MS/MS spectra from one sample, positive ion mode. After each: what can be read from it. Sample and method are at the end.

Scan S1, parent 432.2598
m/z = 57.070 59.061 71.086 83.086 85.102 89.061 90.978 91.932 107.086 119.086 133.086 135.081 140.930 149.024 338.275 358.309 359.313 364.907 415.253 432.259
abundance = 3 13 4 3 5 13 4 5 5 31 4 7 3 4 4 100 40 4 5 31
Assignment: Ion formula probably C21H38NO8+. This spectrum alone may not be enough to confirm it. Much of the strong signal is not assigned to this ion. tR 7.2 min.

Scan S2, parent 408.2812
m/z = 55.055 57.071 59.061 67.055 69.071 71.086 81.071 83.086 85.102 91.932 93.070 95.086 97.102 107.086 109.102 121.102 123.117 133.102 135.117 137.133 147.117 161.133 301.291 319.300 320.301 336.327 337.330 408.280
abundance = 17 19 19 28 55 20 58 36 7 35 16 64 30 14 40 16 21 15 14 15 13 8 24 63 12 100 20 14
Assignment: By mass alone: 109.102 C8H13+, 107.086 C8H11+, 97.102 C7H13+, 95.086 C7H11+, 93.070 C7H9+, 85.102 C6H13+, 83.086 C6H11+, 81.071 C6H9+, 71.086 C5H11+, 69.071 C5H9+, 67.055 C5H7+, 59.061 C2H7N2+, 57.071 C4H9+, 55.055 C4H7+. tR 7.1 min.

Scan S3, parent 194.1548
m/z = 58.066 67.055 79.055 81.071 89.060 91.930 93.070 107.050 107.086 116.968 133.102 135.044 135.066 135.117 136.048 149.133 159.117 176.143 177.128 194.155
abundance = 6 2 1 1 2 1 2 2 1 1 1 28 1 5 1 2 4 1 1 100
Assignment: Ion C12H20NO+, likely [M+H]+ of C12H19NO; structure open. tR 6.9 min.

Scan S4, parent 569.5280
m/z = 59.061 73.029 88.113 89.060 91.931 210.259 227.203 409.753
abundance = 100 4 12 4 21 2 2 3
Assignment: Ion formula probably C34H69N2O4+. Another ion of the same compound would help confirm this. tR 7.0 min.
Peak assignments: 88.113 C5H14N+; 59.061 C2H7N2+

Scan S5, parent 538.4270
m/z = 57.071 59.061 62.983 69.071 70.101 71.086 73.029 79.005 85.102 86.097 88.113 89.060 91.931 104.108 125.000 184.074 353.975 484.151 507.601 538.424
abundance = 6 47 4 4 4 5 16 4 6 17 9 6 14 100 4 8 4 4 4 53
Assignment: A weak lead: LPC O-20:0, C28H60NO6P, [M+H]+. tR 7.1 min.
Peak assignments: 538.424 precursor; 125.000 C2H6O4P+; 104.108 C5H14NO+; 88.113 C5H14N+; 86.097 C5H12N+; 85.102 C6H13+; 73.029 C3H5O2+; 71.086 C5H11+; 57.071 C4H9+

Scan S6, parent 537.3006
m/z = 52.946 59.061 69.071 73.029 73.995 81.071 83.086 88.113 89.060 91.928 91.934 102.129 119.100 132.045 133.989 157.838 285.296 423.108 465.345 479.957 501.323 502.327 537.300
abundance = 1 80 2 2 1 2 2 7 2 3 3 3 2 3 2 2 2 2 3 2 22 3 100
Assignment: By mass alone: 88.113 C5H14N+, 59.061 C2H7N2+. tR 6.9 min.

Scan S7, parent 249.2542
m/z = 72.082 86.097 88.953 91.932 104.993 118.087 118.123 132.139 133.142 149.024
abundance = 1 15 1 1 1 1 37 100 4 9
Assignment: By mass alone: 132.139 C7H18NO+, 118.123 C6H16NO+. tR 7.0 min.

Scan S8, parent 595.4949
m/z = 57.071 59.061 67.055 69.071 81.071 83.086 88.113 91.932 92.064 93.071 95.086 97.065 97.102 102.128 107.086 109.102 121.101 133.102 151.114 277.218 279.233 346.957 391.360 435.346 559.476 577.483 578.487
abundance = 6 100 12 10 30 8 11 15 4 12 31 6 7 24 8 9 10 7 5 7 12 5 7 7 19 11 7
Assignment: Ion formula probably C36H67O6+. Much of the strong signal is not assigned to this ion. tR 7.1 min.

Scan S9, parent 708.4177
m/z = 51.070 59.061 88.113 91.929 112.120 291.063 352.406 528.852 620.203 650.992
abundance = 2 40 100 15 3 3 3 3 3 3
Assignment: By mass alone: 88.113 C5H14N+, 59.061 C2H7N2+. tR 7.0 min.

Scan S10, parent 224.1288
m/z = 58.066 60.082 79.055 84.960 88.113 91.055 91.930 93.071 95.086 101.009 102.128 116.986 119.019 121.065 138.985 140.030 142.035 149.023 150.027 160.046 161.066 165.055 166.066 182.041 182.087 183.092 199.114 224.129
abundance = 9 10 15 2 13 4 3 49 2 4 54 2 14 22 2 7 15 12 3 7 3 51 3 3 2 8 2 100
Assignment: Ion formula C12H18NO3+; adduct and structure open. tR 7.0 min.
Peak assignments: 224.129 precursor; 165.055 C9H9O3+ (loss of C3H9N); 121.065 C8H9O+; 95.086 C7H11+; 93.071 C7H9+; 91.055 C7H7+; 88.113 C5H14N+; 79.055 C6H7+; 60.082 C3H10N+; 58.066 C3H8N+

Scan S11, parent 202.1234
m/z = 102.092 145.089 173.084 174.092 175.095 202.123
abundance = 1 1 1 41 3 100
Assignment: [M+H]+ of C13H15NO; best candidate, uncertain: 6-ethoxy-2,4-dimethylquinoline, CCOc1ccc2nc(C)cc(C)c2c1. tR 7.2 min.
Structure candidates for C13H15NO [M+H]+, most likely first: 6-ethoxy-2,4-dimethylquinoline, CCOc1ccc2nc(C)cc(C)c2c1 67%; other 33%
Peak assignments: 202.123 precursor; 174.092 C11H12NO+ (loss of C2H4)

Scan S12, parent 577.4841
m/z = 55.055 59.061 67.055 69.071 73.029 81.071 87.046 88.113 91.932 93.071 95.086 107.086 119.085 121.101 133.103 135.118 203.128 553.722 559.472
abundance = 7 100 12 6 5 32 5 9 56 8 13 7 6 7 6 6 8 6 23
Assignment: Ion formula probably C36H65O5+. This scan alone may not settle the call. Much of the strong signal is not assigned to this ion. tR 6.9 min.

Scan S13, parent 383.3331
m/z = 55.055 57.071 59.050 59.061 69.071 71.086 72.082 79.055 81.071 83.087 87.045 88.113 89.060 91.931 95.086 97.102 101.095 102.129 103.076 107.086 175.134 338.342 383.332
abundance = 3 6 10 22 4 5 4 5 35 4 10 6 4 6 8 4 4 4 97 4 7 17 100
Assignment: Ion formula probably C27H43O+. This spectrum alone may not be enough to confirm it. Much of the strong signal is not assigned to this ion. tR 7.1 min.

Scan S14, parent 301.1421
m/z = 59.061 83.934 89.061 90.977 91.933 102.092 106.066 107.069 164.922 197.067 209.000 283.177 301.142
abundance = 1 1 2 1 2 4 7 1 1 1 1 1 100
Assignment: By mass alone: 106.066 C7H8N+, 89.061 C4H9O2+, 59.061 C2H7N2+. Possible markers: 89.061 (polyethylene glycol unit). tR 7.1 min.

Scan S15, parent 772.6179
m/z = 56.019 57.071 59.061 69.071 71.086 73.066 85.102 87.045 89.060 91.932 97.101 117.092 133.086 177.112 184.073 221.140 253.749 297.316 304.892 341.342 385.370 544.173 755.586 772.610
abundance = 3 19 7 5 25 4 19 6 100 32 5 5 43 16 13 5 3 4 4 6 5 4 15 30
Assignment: [M+NH4]+ of C40H82O12; a weak lead is CCCCCCCCCCCCCCCCCCOCCOCCOCCOCCOCCOCCOCCOCCOCCOCCOCCO or something close to it. Likely class: Organooxygen compounds. tR 7.1 min.
Structure candidates for C40H82O12 [M+NH4]+, most likely first: CCCCCCCCCCCCCCCCCCOCCOCCOCCOCCOCCOCCOCCOCCOCCOCCOCCO 62%; other 38%
Peak assignments: 755.586 C40H83O12+ (loss of NH3); 385.370 C24H49O3+; 341.342 C22H45O2+; 297.316 C20H41O+; 221.140 C10H21O5+; 177.112 C8H17O4+; 133.086 C6H13O3+; 117.092 C6H13O2+; 97.101 C7H13+; 89.060 C4H9O2+; 87.045 C4H7O2+; 85.102 C6H13+; 71.086 C5H11+; 69.071 C5H9+; 57.071 C4H9+

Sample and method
Organism or sample type: Homo sapiens
Instrument: Q-Exactive
Preparation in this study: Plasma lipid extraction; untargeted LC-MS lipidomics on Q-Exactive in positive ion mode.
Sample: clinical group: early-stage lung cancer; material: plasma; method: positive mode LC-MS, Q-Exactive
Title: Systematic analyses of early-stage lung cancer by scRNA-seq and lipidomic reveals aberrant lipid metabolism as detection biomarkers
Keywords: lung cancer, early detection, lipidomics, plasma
